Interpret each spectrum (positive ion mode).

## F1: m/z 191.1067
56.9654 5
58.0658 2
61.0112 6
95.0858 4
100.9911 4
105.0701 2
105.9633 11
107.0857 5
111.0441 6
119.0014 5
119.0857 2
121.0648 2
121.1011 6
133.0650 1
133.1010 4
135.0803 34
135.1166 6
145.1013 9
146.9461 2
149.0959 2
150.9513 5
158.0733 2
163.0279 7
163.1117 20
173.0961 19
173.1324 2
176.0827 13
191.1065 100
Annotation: Low-mass fragments fit 163.1117 C11H15O+, 149.0959 C10H13O+, 145.1013 C11H13+, 135.1166 C10H15+, 135.0803 C9H11O+, 133.1010 C10H13+, 121.0648 C8H9O+, 119.0857 C9H11+, 111.0441 C6H7O2+, 107.0857 C8H11+, 105.0701 C8H9+, 95.0858 C7H11+. Eluted at 4.3 min.

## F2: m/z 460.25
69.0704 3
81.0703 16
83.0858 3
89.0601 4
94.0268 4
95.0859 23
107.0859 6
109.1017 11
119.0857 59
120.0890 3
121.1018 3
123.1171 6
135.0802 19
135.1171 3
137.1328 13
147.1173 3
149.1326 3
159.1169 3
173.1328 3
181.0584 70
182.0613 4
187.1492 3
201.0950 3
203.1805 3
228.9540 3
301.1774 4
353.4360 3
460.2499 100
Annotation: Low-mass fragments fit 137.1328 C10H17+, 135.0802 C9H11O+, 123.1171 C9H15+, 119.0857 C9H11+, 109.1017 C8H13+, 107.0859 C8H11+, 95.0859 C7H11+, 89.0601 C4H9O2+, 81.0703 C6H9+. Eluted at 4.9 min.

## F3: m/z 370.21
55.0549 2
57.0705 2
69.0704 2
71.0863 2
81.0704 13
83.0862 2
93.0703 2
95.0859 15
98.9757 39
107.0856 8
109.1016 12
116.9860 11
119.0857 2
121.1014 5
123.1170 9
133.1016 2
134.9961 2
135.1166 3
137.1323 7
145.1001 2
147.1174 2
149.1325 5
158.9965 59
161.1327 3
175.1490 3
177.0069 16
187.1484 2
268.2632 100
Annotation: Low-mass fragments fit 149.1325 C11H17+, 137.1323 C10H17+, 123.1170 C9H15+, 109.1016 C8H13+, 107.0856 C8H11+, 95.0859 C7H11+, 81.0704 C6H9+. Eluted at 5.0 min.

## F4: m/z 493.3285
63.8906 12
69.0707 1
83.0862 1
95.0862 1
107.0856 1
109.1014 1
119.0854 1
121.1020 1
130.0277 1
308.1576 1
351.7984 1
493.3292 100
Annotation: Low-mass fragments fit 119.0854 C9H11+, 109.1014 C8H13+, 107.0856 C8H11+, 95.0862 C7H11+. Eluted at 5.2 min.

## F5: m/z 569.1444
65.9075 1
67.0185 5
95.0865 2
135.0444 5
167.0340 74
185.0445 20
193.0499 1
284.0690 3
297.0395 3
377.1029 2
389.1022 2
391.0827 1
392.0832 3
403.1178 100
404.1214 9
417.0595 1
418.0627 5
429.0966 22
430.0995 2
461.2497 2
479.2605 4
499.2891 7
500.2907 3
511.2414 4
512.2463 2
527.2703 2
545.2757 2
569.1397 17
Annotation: No annotation. Eluted at 5.2 min.

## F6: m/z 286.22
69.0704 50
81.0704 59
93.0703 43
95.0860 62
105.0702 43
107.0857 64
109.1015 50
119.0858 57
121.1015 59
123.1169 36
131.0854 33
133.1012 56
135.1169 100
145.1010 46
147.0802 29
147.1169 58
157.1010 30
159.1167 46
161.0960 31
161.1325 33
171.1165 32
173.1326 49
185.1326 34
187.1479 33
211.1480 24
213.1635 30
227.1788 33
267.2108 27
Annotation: Low-mass fragments fit 123.1169 C9H15+, 109.1015 C8H13+, 95.0860 C7H11+, 81.0704 C6H9+, 69.0704 C5H9+. Eluted at 5.5 min.

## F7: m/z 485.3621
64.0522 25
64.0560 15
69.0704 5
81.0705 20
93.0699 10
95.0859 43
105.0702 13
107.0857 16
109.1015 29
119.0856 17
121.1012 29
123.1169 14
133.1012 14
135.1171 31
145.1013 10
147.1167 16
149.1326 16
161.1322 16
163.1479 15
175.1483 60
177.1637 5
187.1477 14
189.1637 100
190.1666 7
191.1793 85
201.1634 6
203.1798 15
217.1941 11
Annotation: Low-mass fragments fit 163.1479 C12H19+, 161.1322 C12H17+, 149.1326 C11H17+, 147.1167 C11H15+, 145.1013 C11H13+, 135.1171 C10H15+, 133.1012 C10H13+, 123.1169 C9H15+, 119.0856 C9H11+, 109.1015 C8H13+, 107.0857 C8H11+, 105.0702 C8H9+, 95.0859 C7H11+, 93.0699 C7H9+, 81.0705 C6H9+, 69.0704 C5H9+. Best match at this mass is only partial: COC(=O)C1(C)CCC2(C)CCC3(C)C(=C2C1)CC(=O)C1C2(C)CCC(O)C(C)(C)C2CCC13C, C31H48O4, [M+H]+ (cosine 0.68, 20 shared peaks). Eluted at 6.3 min.

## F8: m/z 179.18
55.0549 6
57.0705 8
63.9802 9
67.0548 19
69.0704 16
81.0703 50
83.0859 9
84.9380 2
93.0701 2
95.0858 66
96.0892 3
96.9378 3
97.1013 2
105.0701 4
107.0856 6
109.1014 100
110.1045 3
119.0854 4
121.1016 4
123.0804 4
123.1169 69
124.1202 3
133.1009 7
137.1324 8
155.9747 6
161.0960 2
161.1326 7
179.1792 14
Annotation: Low-mass fragments fit 137.1324 C10H17+, 123.1169 C9H15+, 109.1014 C8H13+, 107.0856 C8H11+, 95.0858 C7H11+, 83.0859 C6H11+, 81.0703 C6H9+, 69.0704 C5H9+, 67.0548 C5H7+. Eluted at 6.8 min.

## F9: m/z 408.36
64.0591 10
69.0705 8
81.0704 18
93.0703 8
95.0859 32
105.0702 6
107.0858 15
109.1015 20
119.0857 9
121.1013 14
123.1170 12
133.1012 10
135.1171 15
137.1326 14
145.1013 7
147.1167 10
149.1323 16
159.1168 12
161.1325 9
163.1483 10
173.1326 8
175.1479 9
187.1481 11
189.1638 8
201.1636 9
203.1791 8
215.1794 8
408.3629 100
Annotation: Low-mass fragments fit 173.1326 C13H17+, 163.1483 C12H19+, 161.1325 C12H17+, 159.1168 C12H15+, 149.1323 C11H17+, 147.1167 C11H15+, 145.1013 C11H13+, 137.1326 C10H17+, 135.1171 C10H15+, 133.1012 C10H13+, 123.1170 C9H15+, 119.0857 C9H11+, 109.1015 C8H13+, 107.0858 C8H11+, 105.0702 C8H9+, 95.0859 C7H11+, 93.0703 C7H9+, 81.0704 C6H9+, 69.0705 C5H9+. Eluted at 7.1 min.

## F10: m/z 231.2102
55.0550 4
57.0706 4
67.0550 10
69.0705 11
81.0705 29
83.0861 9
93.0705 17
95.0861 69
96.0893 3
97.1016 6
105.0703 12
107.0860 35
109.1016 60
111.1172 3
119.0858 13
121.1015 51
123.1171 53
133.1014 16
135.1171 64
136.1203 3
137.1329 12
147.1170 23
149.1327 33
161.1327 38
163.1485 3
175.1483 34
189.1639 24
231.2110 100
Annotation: Low-mass fragments fit 161.1327 C12H17+, 149.1327 C11H17+, 147.1170 C11H15+, 137.1329 C10H17+, 135.1171 C10H15+, 133.1014 C10H13+, 123.1171 C9H15+, 119.0858 C9H11+, 109.1016 C8H13+, 107.0860 C8H11+, 105.0703 C8H9+, 97.1016 C7H13+, 95.0861 C7H11+, 93.0705 C7H9+, 83.0861 C6H11+, 81.0705 C6H9+, 69.0705 C5H9+. Eluted at 7.4 min.

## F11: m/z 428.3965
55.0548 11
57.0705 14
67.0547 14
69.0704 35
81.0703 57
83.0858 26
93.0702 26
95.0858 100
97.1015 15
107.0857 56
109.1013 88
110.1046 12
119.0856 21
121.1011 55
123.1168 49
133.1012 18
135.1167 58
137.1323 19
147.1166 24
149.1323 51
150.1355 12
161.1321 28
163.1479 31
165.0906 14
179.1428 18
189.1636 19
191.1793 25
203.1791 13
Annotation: Ion C30H51O+, likely [M+H]+ of C30H50O; structure open. What was isolated is the M+1 isotope of that ion. Eluted at 7.8 min.

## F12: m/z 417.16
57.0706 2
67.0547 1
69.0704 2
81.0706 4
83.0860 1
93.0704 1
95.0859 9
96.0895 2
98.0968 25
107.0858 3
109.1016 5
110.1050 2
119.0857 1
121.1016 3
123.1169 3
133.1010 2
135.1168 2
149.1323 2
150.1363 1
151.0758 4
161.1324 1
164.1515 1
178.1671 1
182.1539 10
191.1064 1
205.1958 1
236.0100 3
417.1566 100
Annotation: Low-mass fragments fit 151.0758 C9H11O2+, 149.1323 C11H17+, 135.1168 C10H15+, 133.1010 C10H13+, 123.1169 C9H15+, 109.1016 C8H13+, 107.0858 C8H11+, 98.0968 C6H12N+, 95.0859 C7H11+, 69.0704 C5H9+. Eluted at 7.8 min.

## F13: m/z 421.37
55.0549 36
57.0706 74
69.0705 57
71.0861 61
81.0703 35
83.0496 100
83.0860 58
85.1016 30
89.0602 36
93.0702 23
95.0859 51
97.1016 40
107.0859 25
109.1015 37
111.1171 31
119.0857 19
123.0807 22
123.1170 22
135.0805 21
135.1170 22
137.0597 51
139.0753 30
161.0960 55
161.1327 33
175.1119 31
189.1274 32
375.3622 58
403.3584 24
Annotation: Low-mass fragments fit 161.1327 C12H17+, 135.1170 C10H15+, 135.0805 C9H11O+, 123.1170 C9H15+, 123.0807 C8H11O+, 119.0857 C9H11+, 111.1171 C8H15+, 109.1015 C8H13+, 107.0859 C8H11+, 97.1016 C7H13+, 95.0859 C7H11+, 93.0702 C7H9+, 89.0602 C4H9O2+, 85.1016 C6H13+, 83.0860 C6H11+, 83.0496 C5H7O+, 81.0703 C6H9+, 71.0861 C5H11+, 69.0705 C5H9+. Eluted at 8.3 min.

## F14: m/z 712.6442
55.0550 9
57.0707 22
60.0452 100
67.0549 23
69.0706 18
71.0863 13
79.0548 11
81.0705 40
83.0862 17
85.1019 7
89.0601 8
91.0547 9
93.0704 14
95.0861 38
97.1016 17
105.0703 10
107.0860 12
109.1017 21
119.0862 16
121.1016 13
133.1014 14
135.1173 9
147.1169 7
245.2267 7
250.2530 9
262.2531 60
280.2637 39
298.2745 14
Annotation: Low-mass fragments fit 147.1169 C11H15+, 135.1173 C10H15+, 133.1014 C10H13+, 119.0862 C9H11+, 109.1017 C8H13+, 107.0860 C8H11+, 105.0703 C8H9+, 97.1016 C7H13+, 95.0861 C7H11+, 93.0704 C7H9+, 91.0547 C7H7+, 89.0601 C4H9O2+, 85.1019 C6H13+, 83.0862 C6H11+, 81.0705 C6H9+, 79.0548 C6H7+. Eluted at 9.0 min.

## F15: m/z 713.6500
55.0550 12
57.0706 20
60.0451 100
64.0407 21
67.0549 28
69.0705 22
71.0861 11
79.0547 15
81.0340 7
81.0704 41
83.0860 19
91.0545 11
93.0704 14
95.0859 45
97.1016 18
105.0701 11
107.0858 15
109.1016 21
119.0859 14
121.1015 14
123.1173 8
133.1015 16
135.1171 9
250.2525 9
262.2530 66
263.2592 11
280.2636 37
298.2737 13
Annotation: Low-mass fragments fit 135.1171 C10H15+, 133.1015 C10H13+, 123.1173 C9H15+, 119.0859 C9H11+, 109.1016 C8H13+, 107.0858 C8H11+, 105.0701 C8H9+, 97.1016 C7H13+, 95.0859 C7H11+, 93.0704 C7H9+, 91.0545 C7H7+, 83.0860 C6H11+, 81.0704 C6H9+, 81.0340 C5H5O+, 79.0547 C6H7+, 71.0861 C5H11+, 69.0705 C5H9+. Eluted at 9.1 min.

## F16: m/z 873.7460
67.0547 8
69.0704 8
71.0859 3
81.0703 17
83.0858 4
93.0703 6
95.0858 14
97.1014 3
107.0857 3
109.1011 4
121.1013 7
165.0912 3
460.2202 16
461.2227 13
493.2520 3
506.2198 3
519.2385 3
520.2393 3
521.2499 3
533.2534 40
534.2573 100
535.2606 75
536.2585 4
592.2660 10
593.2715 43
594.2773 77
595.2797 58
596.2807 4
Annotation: Low-mass fragments fit 95.0858 C7H11+, 93.0703 C7H9+, 81.0703 C6H9+, 69.0704 C5H9+, 67.0547 C5H7+. Eluted at 10.3 min.

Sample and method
Source: Euphorbiaceae
Mass spectrometer: Q-Exactive Plus
Preparation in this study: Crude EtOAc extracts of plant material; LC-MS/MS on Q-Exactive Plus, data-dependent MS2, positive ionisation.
Method: Q-Exactive Plus, ddMS2, positive mode
Setting: New Caledonia
Extract: ethyl acetate
Material: plant crude extract
Dataset: New Caledonian Euphorbiaceae part2
Repository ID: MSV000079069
